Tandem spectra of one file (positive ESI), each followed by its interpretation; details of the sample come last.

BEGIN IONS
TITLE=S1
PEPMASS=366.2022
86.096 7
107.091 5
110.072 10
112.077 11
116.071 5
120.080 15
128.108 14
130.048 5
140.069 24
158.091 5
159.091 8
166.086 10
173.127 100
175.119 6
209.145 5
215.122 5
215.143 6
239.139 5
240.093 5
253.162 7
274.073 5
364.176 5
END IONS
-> Tentative composition C18H28N3O5+. (p = 0.59). Retention 196 s.
Peak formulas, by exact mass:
- 86.096 C5H12N+
- 120.080 C8H10N+
- 159.091 C10H11N2+
- 166.086 C9H12NO2+
- 173.127 C8H17N2O2+
- 215.143 C15H19O+
- 239.139 C12H19N2O3+
Ranked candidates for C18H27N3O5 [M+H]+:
- 0.17 Leu-Ser-Phe, CC(C)CC(N)C(=O)NC(CO)C(=O)NC(Cc1ccccc1)C(=O)O
- 0.13 Ser-Leu-Phe, CC(C)CC(NC(=O)C(N)CO)C(=O)NC(Cc1ccccc1)C(=O)O
- 0.08 Ser-Ile-Phe, CCC(C)C(NC(=O)C(N)CO)C(=O)NC(Cc1ccccc1)C(=O)O
- 0.03 Thr-Val-Phe, CC(C)C(NC(=O)C(N)C(C)O)C(=O)NC(Cc1ccccc1)C(=O)O
- 0.03 CC(C)CC(NC(=O)C(O)CN)C(=O)NC(Cc1ccccc1)C(=O)O
- 0.56 something else

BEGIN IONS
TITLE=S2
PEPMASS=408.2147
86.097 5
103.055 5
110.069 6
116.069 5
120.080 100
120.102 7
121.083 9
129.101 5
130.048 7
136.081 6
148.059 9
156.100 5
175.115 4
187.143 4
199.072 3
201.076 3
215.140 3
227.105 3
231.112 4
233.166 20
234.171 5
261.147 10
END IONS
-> Small ions: 120.102 C5H14NO2+, 120.080 C8H10N+. Often a marker: 120.080 (phenylalanine immonium); isomers are possible. Formula: undetermined. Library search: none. Retention 156 s.

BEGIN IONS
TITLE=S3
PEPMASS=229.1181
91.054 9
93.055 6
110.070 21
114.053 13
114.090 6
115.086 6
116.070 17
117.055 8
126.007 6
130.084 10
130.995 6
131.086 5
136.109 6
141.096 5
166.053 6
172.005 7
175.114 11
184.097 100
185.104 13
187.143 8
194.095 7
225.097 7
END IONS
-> C10H17N2O4+; most likely C10H16N2O4 as [M+H]+. No structure assigned. Class: Carboxylic acids and derivatives. (p = 0.72). Retention 34 s.
Peak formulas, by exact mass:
- 91.054 C7H7+
- 93.055 C3H9O3+
- 115.086 C5H11N2O+
- 116.070 C5H10NO2+
- 117.055 C5H9O3+
- 184.097 C9H14NO3+ (loss of CH3NO)

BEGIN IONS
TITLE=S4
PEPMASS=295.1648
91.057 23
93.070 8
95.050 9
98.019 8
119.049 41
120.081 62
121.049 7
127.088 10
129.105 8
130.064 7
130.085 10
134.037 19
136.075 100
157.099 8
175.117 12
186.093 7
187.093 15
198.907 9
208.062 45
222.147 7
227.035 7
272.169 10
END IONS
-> C15H23N2O4+; most likely C15H22N2O4 as [M+H]+. No structure assigned. Class: Carboxylic acids and derivatives. (p = 0.83). Retention 74 s.
Peak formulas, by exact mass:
- 93.070 C7H9+
- 119.049 C8H7O+
- 120.081 C8H10N+
- 121.049 C4H9O4+
- 130.064 C9H8N+
- 130.085 C6H12NO2+
- 136.075 C8H10NO+

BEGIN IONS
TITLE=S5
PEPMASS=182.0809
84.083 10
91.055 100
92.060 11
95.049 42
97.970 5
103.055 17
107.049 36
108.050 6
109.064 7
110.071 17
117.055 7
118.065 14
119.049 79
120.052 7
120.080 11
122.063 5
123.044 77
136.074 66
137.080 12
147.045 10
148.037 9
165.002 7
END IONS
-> [M+H]+ of C9H11NO3, probably Tyrosine, NC(Cc1ccc(O)cc1)C(=O)O. Class: Carboxylic acids and derivatives. (p = 0.86). Retention 22 s.
Peak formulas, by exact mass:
- 91.055 C7H7+ benzyl/tropylium
- 95.049 C6H7O+ (loss of C3H5NO2)
- 107.049 C7H7O+ hydroxybenzyl
- 109.064 C7H9O+ (loss of C2H3NO2)
- 118.065 C8H8N+ (loss of CH2O2 + H2O)
- 119.049 C8H7O+ (loss of CH5NO2)
- 120.080 C8H10N+ phenylalanine immonium
- 123.044 C7H7O2+ (loss of C2H5NO)
Ranked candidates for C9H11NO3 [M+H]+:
- 0.86 Tyrosine, NC(Cc1ccc(O)cc1)C(=O)O
- 0.14 something else

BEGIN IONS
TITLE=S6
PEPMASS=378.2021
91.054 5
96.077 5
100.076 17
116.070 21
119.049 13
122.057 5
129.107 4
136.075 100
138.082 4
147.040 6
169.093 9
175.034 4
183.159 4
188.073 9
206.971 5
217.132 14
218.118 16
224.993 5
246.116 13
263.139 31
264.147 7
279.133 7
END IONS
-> C19H28N3O5+; most likely C19H27N3O5 as [M+H]+. No structure assigned. (p = 0.80). Retention 95 s.
Peak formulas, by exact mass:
- 91.054 C7H7+
- 100.076 C5H10NO+
- 116.070 C5H10NO2+
- 119.049 C8H7O+
- 136.075 C8H10NO+
- 147.040 C4H7N2O4+
- 175.034 C5H7N2O5+
- 263.139 C14H19N2O3+
- 279.133 C14H19N2O4+ (loss of C5H9NO)
Ranked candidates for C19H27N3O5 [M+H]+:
- 0.34 Tyr-Val-Pro, CC(C)C(NC(=O)C(N)Cc1ccc(O)cc1)C(=O)N1CCCC1C(=O)O
- 0.22 Val-Tyr-Pro, CC(C)C(N)C(=O)NC(Cc1ccc(O)cc1)C(=O)N1CCCC1C(=O)O
- 0.44 something else

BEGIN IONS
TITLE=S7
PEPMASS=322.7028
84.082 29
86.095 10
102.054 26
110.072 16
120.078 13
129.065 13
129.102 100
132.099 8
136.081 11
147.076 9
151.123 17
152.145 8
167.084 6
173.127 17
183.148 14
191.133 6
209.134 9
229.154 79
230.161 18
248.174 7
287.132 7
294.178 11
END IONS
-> Small ions: 102.054 C4H8NO2+. Formula: undetermined. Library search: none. Retention 163 s.

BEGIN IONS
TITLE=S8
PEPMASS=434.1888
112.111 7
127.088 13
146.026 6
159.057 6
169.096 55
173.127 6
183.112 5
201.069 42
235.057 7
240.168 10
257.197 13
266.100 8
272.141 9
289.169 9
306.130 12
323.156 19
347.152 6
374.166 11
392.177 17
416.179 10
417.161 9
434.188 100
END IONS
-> C17H32N5O4S2+; most likely C17H31N5O4S2 as [M+H]+. No structure assigned. (p = 0.83). Retention 24 s.
Peak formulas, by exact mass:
- 112.111 C7H14N+
- 169.096 C8H13N2O2+
- 183.112 C9H15N2O2+
- 257.197 C12H25N4O2+
- 272.141 C12H22N3O2S+
- 289.169 C12H25N4O2S+
- 306.130 C12H24N3O2S2+
- 323.156 C12H27N4O2S2+
- 347.152 C17H23N4O2S+ (loss of H9NO2S)
- 374.166 C15H28N5O2S2+ (loss of C2H4O2)
- 392.177 C15H30N5O3S2+ (loss of C2H2O)
- 416.179 C17H30N5O3S2+ (loss of H2O)
- 417.161 C17H29N4O4S2+ (loss of NH3)
- 434.188 C17H32N5O4S2+ precursor

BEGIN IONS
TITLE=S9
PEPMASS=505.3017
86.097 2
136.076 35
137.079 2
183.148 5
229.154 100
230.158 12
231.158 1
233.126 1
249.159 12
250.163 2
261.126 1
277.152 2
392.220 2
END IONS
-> Tentatively CCC(C)C(NC(=O)C1CCCN1C(=O)C(NC(=O)C(N)Cc1ccc(O)cc1)C(C)CC)C(=O)O or a related isomer (C26H40N4O6, [M+H]+). Class: Polypeptides. (p = 0.53). Retention 204 s.
Peak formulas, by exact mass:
- 136.076 C8H10NO+
- 183.148 C10H19N2O+
- 229.154 C11H21N2O3+
- 249.159 C14H21N2O2+
Ranked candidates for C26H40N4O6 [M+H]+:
- 0.38 CCC(C)C(NC(=O)C1CCCN1C(=O)C(NC(=O)C(N)Cc1ccc(O)cc1)C(C)CC)C(=O)O
- 0.03 CCC(C)C(NC(=O)C1CCCN1C(=O)C(CC(C)C)NC(=O)C(N)Cc1ccc(O)cc1)C(=O)O (in silico)
- 0.03 CCC(C)C(NC(=O)C(N)Cc1ccc(O)cc1)C(=O)N1CCCC1C(=O)NC(CC(C)C)C(=O)O (in silico)
- 0.56 something else

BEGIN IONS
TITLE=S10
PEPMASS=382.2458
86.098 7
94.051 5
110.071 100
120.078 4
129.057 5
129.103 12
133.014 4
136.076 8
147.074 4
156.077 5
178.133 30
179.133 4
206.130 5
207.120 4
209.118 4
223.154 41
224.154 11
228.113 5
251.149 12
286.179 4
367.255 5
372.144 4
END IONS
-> Tentative composition C18H32N5O4+. A better scan would help confirm this. (p = 0.78). Retention 140 s.
Peak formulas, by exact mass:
- 110.071 C5H8N3+
- 136.076 C8H10NO+
- 156.077 C6H10N3O2+
- 178.133 C10H16N3+
- 223.154 C11H19N4O+
- 251.149 C12H19N4O2+
Ranked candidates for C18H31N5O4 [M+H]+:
- 0.11 CC(C)CC(NC(=O)C(CC(C)C)NC(=O)C(N)Cc1cnc[nH]1)C(=O)O
- 0.10 CCC(C)C(NC(=O)C(NC(=O)C(N)Cc1cnc[nH]1)C(C)CC)C(=O)O
- 0.09 CCC(C)C(NC(=O)C(Cc1cnc[nH]1)NC(=O)C(N)CC(C)C)C(=O)O
- 0.09 CC(C)CC(N)C(=O)NC(Cc1cnc[nH]1)C(=O)NC(CC(C)C)C(=O)O
- 0.06 CCC(C)C(NC(=O)C(N)Cc1cnc[nH]1)C(=O)NC(CC(C)C)C(=O)O
- 0.55 something else

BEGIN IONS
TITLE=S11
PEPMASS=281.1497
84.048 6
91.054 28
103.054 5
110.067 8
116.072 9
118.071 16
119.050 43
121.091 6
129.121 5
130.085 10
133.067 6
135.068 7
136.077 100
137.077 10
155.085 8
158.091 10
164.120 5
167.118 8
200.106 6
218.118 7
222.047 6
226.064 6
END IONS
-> C14H21N2O4+; most likely C14H20N2O4 as [M+H]+. No structure assigned. Retention 35 s.

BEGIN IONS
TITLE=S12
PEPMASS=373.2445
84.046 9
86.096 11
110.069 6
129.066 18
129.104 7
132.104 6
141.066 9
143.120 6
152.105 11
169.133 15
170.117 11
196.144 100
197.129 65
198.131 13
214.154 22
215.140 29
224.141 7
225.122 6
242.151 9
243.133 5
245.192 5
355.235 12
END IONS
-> Tentatively Gln-Ile-Leu, CCC(C)C(NC(=O)C(N)CCC(N)=O)C(=O)NC(CC(C)C)C(=O)O or a related isomer (C17H32N4O5, [M+H]+). (p = 0.50). Retention 175 s.
Peak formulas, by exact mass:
- 86.096 C5H12N+
- 129.066 C5H9N2O2+
- 141.066 C6H9N2O2+
- 152.105 C7H12N4+•
- 169.133 C9H17N2O+
- 170.117 C9H16NO2+
- 196.144 C10H18N3O+
- 197.129 C10H17N2O2+
- 214.154 C10H20N3O2+
- 225.122 C11H17N2O3+
- 243.133 C11H19N2O4+

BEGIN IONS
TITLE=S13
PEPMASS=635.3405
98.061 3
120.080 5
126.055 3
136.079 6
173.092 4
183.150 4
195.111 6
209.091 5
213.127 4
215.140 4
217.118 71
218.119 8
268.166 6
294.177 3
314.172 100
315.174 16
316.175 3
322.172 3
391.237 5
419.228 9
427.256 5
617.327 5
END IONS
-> C30H47N6O9+; most likely C30H46N6O9 as [M+H]+. No structure assigned. (p = 0.89). Retention 186 s.
Peak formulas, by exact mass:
- 120.080 C8H10N+
- 183.150 C10H19N2O+
- 209.091 C10H13N2O3+
- 217.118 C9H17N2O4+
- 391.237 C25H31N2O2+
- 617.327 C30H45N6O8+ (loss of H2O)
Ranked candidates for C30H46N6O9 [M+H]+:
- 0.13 CC(C)CC(NC(=O)C1CCCN1C(=O)C1CCC(=O)N1)C(=O)N1CCCC1C(=O)N1CCCC1C(=O)NC(C(=O)O)C(C)O (in silico)
- 0.03 CCC(C)C(NC(=O)C1CCCN1C(=O)C1CCC(=O)N1)C(=O)N1CCCC1C(=O)N1CCCC1C(=O)NC(C(=O)O)C(C)O (in silico)
- 0.84 something else

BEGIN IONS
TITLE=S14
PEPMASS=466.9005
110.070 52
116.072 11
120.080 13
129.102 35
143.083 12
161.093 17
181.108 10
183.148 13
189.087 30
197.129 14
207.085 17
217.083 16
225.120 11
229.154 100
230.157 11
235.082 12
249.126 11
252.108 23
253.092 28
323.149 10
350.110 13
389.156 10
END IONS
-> Small ions: 129.102 C6H13N2O+, 120.080 C8H10N+, 110.070 C5H8N3+. Often a marker: 110.070 (histidine immonium); isomers are possible. Formula: undetermined. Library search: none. Retention 163 s.

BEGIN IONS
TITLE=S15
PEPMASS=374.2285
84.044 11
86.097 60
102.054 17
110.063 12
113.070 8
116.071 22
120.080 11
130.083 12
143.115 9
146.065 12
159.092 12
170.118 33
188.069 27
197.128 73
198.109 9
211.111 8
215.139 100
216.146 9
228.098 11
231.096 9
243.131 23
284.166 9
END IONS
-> Tentative composition C17H32N3O6+. (p = 0.55). Retention 178 s.
Peak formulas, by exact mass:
- 84.044 C4H6NO+
- 86.097 C5H12N+
- 102.054 C4H8NO2+
- 113.070 C5H9N2O+
- 116.071 C5H10NO2+
- 120.080 C8H10N+
- 159.092 C10H11N2+
- 170.118 C9H16NO2+
- 188.069 C11H10NO2+
- 197.128 C10H17N2O2+
- 198.109 C5H16N3O5+
- 211.111 C15H15O+
- 215.139 C10H19N2O3+
Ranked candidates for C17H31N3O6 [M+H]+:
- 0.08 Glu-Ile-Leu, CCC(C)C(NC(=O)C(N)CCC(=O)O)C(=O)NC(CC(C)C)C(=O)O
- 0.08 Ile-Glu-Leu, CCC(C)C(N)C(=O)NC(CCC(=O)O)C(=O)NC(CC(C)C)C(=O)O
- 0.07 Ile-Glu-Ile, CCC(C)C(N)C(=O)NC(CCC(=O)O)C(=O)NC(C(=O)O)C(C)CC
- 0.06 Leu-Glu-Leu, CC(C)CC(N)C(=O)NC(CCC(=O)O)C(=O)NC(CC(C)C)C(=O)O
- 0.71 something else

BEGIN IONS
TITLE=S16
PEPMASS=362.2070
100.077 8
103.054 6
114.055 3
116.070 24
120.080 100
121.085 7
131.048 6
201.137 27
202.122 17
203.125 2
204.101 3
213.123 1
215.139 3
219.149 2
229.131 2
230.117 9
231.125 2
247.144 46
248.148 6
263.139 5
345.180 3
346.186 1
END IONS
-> Tentatively Val-Phe-Pro, CC(C)C(N)C(=O)NC(Cc1ccccc1)C(=O)N1CCCC1C(=O)O or a related isomer (C19H27N3O4, [M+H]+). Class: Carboxylic acids and derivatives. (p = 0.52). Retention 176 s.
Peak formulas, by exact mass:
- 103.054 C8H7+
- 116.070 C5H10NO2+
- 120.080 C8H10N+
- 131.048 C9H7O+
- 201.137 C13H17N2+
- 202.122 C13H16NO+
- 230.117 C14H16NO2+
- 247.144 C14H19N2O2+
- 263.139 C14H19N2O3+ (loss of C5H9NO)
Ranked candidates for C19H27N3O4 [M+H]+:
- 0.07 Val-Phe-Pro, CC(C)C(N)C(=O)NC(Cc1ccccc1)C(=O)N1CCCC1C(=O)O
- 0.05 Phe-Val-Pro, CC(C)C(NC(=O)C(N)Cc1ccccc1)C(=O)N1CCCC1C(=O)O
- 0.88 something else

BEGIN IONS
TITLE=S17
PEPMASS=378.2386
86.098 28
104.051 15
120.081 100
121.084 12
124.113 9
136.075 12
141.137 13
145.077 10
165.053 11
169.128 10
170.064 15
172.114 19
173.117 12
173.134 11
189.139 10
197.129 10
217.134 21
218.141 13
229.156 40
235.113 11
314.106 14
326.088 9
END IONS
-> Tentative composition C20H32N3O4+. (p = 0.52). Retention 201 s.
Peak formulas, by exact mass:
- 120.081 C8H10N+
- 136.075 C8H10NO+
- 165.053 C7H7N3O2+•
- 173.117 C9H17O3+
- 189.139 C12H17N2+
- 197.129 C10H17N2O2+
- 218.141 C13H18N2O+•
- 229.156 C14H19N3+•
Ranked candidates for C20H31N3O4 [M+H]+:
- 0.04 CCC(C)OC(=O)CNC(=O)C(NC(=O)C(N)Cc1ccccc1)C(C)C
- 0.03 Phe-Val-Leu, CC(C)CC(NC(=O)C(NC(=O)C(N)Cc1ccccc1)C(C)C)C(=O)O
- 0.03 Val-Phe-Ile, CCC(C)C(NC(=O)C(Cc1ccccc1)NC(=O)C(N)C(C)C)C(=O)O
- 0.03 Phe-Leu-Val, CC(C)CC(NC(=O)C(N)Cc1ccccc1)C(=O)NC(C(=O)O)C(C)C
- 0.87 something else

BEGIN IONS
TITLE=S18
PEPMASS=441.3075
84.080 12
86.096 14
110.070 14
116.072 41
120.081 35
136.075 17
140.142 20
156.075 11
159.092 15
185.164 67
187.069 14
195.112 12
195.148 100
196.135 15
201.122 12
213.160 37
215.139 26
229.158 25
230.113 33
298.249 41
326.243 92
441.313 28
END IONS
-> C22H41N4O5+; most likely C22H40N4O5 as [M+H]+. No structure assigned. A better scan would help confirm this. (p = 0.85). Retention 189 s.
Peak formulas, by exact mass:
- 84.080 C5H10N+
- 86.096 C5H12N+
- 110.070 C5H8N3+
- 120.081 C8H10N+
- 136.075 C8H10NO+
- 140.142 C9H18N+
- 159.092 C10H11N2+
- 185.164 C10H21N2O+
- 195.112 C10H15N2O2+
- 195.148 C11H19N2O+
- 213.160 C11H21N2O2+
- 215.139 C10H19N2O3+
- 229.158 C16H21O+
- 230.113 C9H16N3O4+
- 326.243 C17H32N3O3+

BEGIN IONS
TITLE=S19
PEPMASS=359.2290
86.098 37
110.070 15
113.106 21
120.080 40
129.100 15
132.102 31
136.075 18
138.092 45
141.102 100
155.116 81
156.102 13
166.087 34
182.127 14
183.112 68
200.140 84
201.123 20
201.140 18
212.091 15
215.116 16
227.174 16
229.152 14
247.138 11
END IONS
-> Small ions: 141.102 C7H13N2O+, 132.102 C6H14NO2+. Formula: undetermined. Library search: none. Retention 173 s.

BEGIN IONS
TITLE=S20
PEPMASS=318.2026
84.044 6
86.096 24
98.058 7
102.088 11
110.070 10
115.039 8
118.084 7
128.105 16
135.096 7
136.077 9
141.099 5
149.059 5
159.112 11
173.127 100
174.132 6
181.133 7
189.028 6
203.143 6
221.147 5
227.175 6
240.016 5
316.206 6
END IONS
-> C14H28N3O5+; most likely C14H27N3O5 as [M+H]+. No structure assigned. (p = 0.76). Retention 126 s.
Peak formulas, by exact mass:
- 84.044 C4H6NO+
- 86.096 C5H12N+
- 115.039 C5H7O3+
- 149.059 C9H9O2+
- 159.112 C7H15N2O2+
- 173.127 C8H17N2O2+
- 181.133 C10H17N2O+
- 227.175 C12H23N2O2+ (loss of C2H5NO3)
Ranked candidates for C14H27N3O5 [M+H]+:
- 0.21 Ser-Leu-Val, CC(C)CC(NC(=O)C(N)CO)C(=O)NC(C(=O)O)C(C)C
- 0.15 Ser-Ile-Val, CCC(C)C(NC(=O)C(N)CO)C(=O)NC(C(=O)O)C(C)C
- 0.13 Leu-Ser-Val, CC(C)CC(N)C(=O)NC(CO)C(=O)NC(C(=O)O)C(C)C
- 0.51 something else

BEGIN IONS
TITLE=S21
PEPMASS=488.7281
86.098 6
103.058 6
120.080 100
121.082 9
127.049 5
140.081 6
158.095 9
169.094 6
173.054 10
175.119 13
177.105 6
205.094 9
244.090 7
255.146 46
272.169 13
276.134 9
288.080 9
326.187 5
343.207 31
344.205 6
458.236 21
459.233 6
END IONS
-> Small ions: 140.081 C6H10N3O+. Formula: undetermined. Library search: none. Retention 147 s.

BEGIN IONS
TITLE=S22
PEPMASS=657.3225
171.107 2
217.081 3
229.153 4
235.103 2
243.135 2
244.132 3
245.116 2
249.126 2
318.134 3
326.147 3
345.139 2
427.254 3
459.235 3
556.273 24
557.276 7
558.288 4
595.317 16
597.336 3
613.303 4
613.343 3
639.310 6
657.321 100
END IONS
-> C30H46N6NaO9+; most likely C30H46N6O9 as [M+Na]+. No structure assigned. Another ion of the same compound would help confirm this. (p = 0.86). Retention 188 s.
Peak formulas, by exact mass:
- 229.153 C11H21N2O3+
- 235.103 C7H15N4O5+
- 244.132 C15H18NO2+
- 326.147 C16H21N3NaO3+
- 427.254 C20H35N4O6+
- 558.288 C26H41N5NaO7+ (loss of C4H5NO2)
- 639.310 C30H44N6NaO8+ (loss of H2O)
- 657.321 C30H46N6NaO9+ precursor

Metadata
Sample origin: Mus musculus
Acquired on: impact
Study design: Mouse caecum tissue extracts were profiled by untargeted LC-MS/MS to study metabolites linked to intestinal FXR agonism and colon cancer. Runs include healthy caecum samples, colorectal cancer samples, solvent blanks, wash runs and standard mixes.
Health: healthy
Material: caecum tissue
Extract: methanol-water (1:1)
Method: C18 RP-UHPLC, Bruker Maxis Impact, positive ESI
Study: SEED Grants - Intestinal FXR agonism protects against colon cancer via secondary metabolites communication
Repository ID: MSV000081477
